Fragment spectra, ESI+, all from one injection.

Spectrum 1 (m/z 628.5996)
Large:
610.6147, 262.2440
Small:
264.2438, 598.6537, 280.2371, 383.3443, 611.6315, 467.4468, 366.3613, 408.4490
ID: The ion is C42H78NO2+. A better scan would help confirm this. Some main peaks are unassigned, so the spectrum may be mixed. It comes off at 3600 s.

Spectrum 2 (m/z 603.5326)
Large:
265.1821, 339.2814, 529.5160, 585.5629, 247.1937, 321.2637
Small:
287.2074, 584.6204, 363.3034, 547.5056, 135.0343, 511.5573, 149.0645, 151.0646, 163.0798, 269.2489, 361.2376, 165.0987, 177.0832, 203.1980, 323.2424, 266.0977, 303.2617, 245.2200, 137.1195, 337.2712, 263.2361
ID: Ion formula probably C39H71O4+. It comes off at 3529 s.

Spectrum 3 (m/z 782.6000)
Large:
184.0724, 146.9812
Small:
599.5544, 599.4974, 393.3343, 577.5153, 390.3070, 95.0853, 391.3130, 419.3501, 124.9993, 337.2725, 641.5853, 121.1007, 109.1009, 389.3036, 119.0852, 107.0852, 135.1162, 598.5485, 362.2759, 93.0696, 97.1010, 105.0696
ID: Ion formula probably C45H85NO7P+. A better scan would help confirm this. Confidence 0.70. It comes off at 3592 s.
Assigned peaks: 95.0853: C7H11+; 184.0724: C5H15NO4P+; 393.3343: C25H45O3+; 419.3501: C27H47O3+; 577.5153: C37H69O4+; 599.5544: C44H71+

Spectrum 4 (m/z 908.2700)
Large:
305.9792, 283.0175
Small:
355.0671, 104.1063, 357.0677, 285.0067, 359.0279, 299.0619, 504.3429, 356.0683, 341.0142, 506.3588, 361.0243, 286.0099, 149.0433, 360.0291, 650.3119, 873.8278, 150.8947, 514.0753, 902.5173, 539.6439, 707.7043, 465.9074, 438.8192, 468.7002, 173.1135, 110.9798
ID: Likely siloxane background ion. A better scan would help confirm this. Confidence 0.93. It comes off at 3522 s.

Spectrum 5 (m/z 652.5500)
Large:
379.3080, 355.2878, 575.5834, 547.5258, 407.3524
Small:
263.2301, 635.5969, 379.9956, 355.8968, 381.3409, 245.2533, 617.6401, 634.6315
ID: The ion is C39H74NO6+. A better scan would help confirm this. It comes off at 3518 s.

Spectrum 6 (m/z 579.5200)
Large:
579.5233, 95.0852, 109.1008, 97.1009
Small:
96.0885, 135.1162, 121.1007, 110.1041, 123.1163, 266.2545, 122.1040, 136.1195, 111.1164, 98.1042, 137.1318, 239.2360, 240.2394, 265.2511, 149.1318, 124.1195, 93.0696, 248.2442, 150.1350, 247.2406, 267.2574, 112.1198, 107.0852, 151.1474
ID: Small ions: 151.1474 C11H19+, 149.1318 C11H17+, 137.1318 C10H17+, 135.1162 C10H15+, 123.1163 C9H15+, 121.1007 C9H13+, 111.1164 C8H15+, 109.1008 C8H13+, 107.0852 C8H11+, 97.1009 C7H13+, 95.0852 C7H11+, 93.0696 C7H9+. It comes off at 3519 s.

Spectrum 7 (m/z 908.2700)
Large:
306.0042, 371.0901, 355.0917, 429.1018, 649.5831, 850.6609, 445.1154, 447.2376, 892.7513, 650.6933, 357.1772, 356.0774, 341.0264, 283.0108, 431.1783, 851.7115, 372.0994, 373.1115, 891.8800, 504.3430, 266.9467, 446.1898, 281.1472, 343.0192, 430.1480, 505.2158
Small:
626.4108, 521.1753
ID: Likely siloxane background ion. A better scan would help confirm this. Confidence 0.93. It comes off at 3523 s.

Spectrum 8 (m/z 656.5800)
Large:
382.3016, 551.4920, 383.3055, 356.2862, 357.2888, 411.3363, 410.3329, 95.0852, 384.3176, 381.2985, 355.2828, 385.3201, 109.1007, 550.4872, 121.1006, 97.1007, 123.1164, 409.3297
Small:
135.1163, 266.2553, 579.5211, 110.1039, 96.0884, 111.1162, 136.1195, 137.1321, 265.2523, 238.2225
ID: Ion formula probably C39H78NO6+. A better scan would help confirm this. It comes off at 3647 s.

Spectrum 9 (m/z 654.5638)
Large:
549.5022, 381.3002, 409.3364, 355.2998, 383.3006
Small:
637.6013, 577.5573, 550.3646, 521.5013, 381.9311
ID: Ion formula probably C39H76NO6+. It comes off at 3645 s.

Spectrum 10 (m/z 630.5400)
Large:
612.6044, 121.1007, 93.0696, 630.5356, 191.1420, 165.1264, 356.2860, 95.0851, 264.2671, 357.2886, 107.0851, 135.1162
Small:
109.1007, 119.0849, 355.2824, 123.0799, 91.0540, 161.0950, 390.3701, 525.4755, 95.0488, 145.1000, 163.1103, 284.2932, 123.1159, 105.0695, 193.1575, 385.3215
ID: Small ions: 145.1000 C11H13+, 135.1162 C10H15+, 123.1159 C9H15+, 121.1007 C9H13+, 119.0849 C9H11+, 109.1007 C8H13+, 107.0851 C8H11+, 105.0695 C8H9+, 95.0851 C7H11+, 95.0488 C6H7O+, 93.0696 C7H9+, 91.0540 C7H7+. It comes off at 3646 s.

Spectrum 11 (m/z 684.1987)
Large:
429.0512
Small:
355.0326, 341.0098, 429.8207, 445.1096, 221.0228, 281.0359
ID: Likely siloxane background ion. A better scan would help confirm this. Confidence 0.93. It comes off at 3568 s.

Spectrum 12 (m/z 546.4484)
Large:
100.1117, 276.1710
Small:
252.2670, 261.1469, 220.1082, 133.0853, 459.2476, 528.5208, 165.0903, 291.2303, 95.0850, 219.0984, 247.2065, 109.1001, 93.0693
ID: Ion formula probably C34H60NO4+. A better scan would help confirm this. Confidence 0.58. It comes off at 3654 s.
Assigned peaks: 100.1117: C6H14N+; 252.2670: C17H34N+; 261.1469: C16H21O3+; 276.1710: C17H24O3+•

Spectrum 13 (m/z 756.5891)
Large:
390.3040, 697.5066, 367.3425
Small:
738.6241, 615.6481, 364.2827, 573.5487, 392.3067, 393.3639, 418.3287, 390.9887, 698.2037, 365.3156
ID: Ion formula probably C43H83NO7P+. A better scan would help confirm this. Confidence 0.62. It comes off at 3546 s.
Assigned peaks: 364.2827: C22H38NO3+; 418.3287: C26H44NO3+

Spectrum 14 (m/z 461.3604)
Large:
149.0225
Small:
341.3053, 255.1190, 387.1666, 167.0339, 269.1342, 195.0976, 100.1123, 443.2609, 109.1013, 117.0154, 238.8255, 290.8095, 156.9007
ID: Likely formula C29H48O4 ([M+H]+, ion C29H49O4+). Likely class: Benzene and substituted derivatives. Confidence 0.90. It comes off at 3619 s.
Structure candidates for C29H48O4 [M+H]+, most likely first: 1-O-decyl 2-O-undecyl benzene-1,2-dicarboxylate, CCCCCCCCCCCOC(=O)c1ccccc1C(=O)OCCCCCCCCCC (0.16); 2-henicosoxycarbonylbenzoic acid, CCCCCCCCCCCCCCCCCCCCCOC(=O)c1ccccc1C(=O)O (0.10); 2-O-heptan-2-yl 1-O-tetradecyl benzene-1,2-dicarboxylate, CCCCCCCCCCCCCCOC(=O)c1ccccc1C(=O)OC(C)CCCCC (0.03); none of these (0.71)
Assigned peaks: 149.0225: C8H5O3+; 167.0339: C8H7O4+; 341.3053: C21H41O3+

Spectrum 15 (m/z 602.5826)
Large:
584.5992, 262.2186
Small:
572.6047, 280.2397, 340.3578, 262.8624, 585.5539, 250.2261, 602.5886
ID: The ion is C40H76NO2+. A better scan would help confirm this. Some main peaks are unassigned, so the spectrum may be mixed. It comes off at 3594 s.

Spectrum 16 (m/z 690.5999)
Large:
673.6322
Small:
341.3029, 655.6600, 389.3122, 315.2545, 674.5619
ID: Ion formula probably C43H80NO5+. A better scan would help confirm this. Some main peaks are unassigned, so the spectrum may be mixed. It comes off at 3662 s.

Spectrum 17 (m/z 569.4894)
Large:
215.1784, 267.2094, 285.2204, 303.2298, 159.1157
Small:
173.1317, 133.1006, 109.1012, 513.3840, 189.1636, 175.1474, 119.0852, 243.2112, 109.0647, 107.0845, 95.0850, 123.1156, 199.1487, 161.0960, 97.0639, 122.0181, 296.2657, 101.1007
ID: Tentative formulas, best first: C38H65O3+ 0.76. If right, neutral C38H64O3, [M+H]+. If C38H65O3+: fragment formulas: 303.2298 C20H31O2+, 285.2204 C20H29O+, 267.2094 C20H27+, 215.1784 C16H23+, 189.1636 C14H21+, 175.1474 C13H19+, 173.1317 C13H17+, 161.0960 C11H13O+, 159.1157 C12H15+, 133.1006 C10H13+, 123.1156 C9H15+, 119.0852 C9H11+, 109.1012 C8H13+, 109.0647 C7H9O+, 107.0845 C8H11+, 97.0639 C6H9O+, 95.0850 C7H11+. It comes off at 3564 s.

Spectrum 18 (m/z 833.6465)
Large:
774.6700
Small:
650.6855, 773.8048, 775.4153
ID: The ion is C47H91N2NaO6P+. A better scan would help confirm this. It comes off at 3525 s.

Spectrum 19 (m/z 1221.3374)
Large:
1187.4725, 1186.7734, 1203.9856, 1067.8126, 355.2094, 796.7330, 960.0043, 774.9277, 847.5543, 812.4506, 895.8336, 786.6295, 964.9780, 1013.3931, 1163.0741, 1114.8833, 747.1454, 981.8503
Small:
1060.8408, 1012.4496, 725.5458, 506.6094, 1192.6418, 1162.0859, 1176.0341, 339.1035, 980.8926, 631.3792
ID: Ion formula probably C62H61O26+. Some main peaks are unassigned, so the spectrum may be mixed. It comes off at 3574 s.

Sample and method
Organism: Mus musculus
Instrument: LTQ Orbitrap Velos
Material: lung
Method: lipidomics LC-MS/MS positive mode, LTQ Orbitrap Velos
Time: 1 days
Study: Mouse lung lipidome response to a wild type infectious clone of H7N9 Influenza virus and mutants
Tags: omics, lipidomics, H7N9
